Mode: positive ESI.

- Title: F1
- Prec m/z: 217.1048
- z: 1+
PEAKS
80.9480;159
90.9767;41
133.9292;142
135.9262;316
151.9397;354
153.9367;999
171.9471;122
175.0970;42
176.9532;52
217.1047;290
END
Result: Reads as inorganic or metal-containing ion. Confidence 0.80. Eluted at 536 s.

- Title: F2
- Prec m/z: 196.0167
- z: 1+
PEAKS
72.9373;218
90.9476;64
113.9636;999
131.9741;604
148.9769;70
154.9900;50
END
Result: Reads as inorganic or metal-containing ion. Confidence 0.80. Eluted at 536 s.

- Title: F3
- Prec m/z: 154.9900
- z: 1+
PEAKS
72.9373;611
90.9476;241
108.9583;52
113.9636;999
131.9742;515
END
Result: Reads as inorganic or metal-containing ion. Confidence 0.80. Eluted at 532 s.

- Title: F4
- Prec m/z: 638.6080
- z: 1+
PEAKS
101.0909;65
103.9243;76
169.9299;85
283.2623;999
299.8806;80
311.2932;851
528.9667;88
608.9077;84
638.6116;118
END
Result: Formula candidates: C40H80NO4+ (score 0.83, explains 53%). Assuming C40H80NO4+: fragments: 311.2932 C20H39O2+, 283.2623 C18H35O2+. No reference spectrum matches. Eluted at 535 s.

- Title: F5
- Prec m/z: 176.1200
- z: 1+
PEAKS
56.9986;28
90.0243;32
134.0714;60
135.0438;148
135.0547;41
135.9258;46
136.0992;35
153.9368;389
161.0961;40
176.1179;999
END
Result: Reads as inorganic or metal-containing ion. A better scan would help confirm this. Confidence 0.78. Eluted at 532 s.

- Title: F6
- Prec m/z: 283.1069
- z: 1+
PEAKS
184.8885;56
208.8827;70
212.0937;51
213.1017;176 <C13H13N2O+ loss of C3H2O2>
226.0742;205 <C13H10N2O2+•>
227.1168;62 <C14H15N2O+ loss of C2O2>
231.8992;241
236.8777;186
240.0885;93
241.0970;999 <C14H13N2O2+ loss of C2H2O>
241.8837;98
255.1111;57
259.8954;76
283.1069;437 <precursor>
END
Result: Ion C16H15N2O3+, likely [M+H]+ of C16H14N2O3; structure open. Confidence 0.71. Eluted at 532 s.

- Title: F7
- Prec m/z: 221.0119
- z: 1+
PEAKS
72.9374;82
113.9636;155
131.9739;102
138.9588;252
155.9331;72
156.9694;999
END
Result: Reads as inorganic or metal-containing ion. Confidence 0.80. Eluted at 536 s.

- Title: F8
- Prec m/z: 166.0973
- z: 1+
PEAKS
59.0607;53 <C2H7N2+>
83.0605;202 <C4H7N2+ loss of C4H5NO>
83.9298;53
84.0443;64 <C4H6NO+ loss of C4H6N2>
84.9455;110
102.9480;99
102.9561;100
107.0603;119 <C6H7N2+ loss of C2H5NO>
115.9640;264
116.9719;174
124.0868;999 <C6H10N3+ loss of C2H2O>
125.0709;126 <C6H9N2O+ loss of C2H3N>
125.0819;277
125.0904;51
125.9638;114
125.9723;91
133.9745;87
142.9668;611
148.0866;237 <C8H10N3+ loss of H2O>
149.0708;101 <C8H9N2O+ loss of NH3>
149.0822;56
166.0972;569 <precursor>
END
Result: Ion C8H12N3O+, likely [M+H]+ of C8H11N3O; structure open. Confidence 0.81. Eluted at 533 s.

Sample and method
Sample origin: Homo sapiens
MS platform: Q Exactive
Study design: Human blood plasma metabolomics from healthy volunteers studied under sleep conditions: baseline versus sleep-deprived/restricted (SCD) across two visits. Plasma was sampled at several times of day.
Method: C18 positive mode Q Exactive
Time: Visit2
Clinical group: healthy baseline
Extract: methanol-water (4:1)
Material: blood plasma
Sampling clock time: 8:05
Title: ONR Primary - Human-Plasma
Keywords: GNPS, metabolomics, sleep, humans
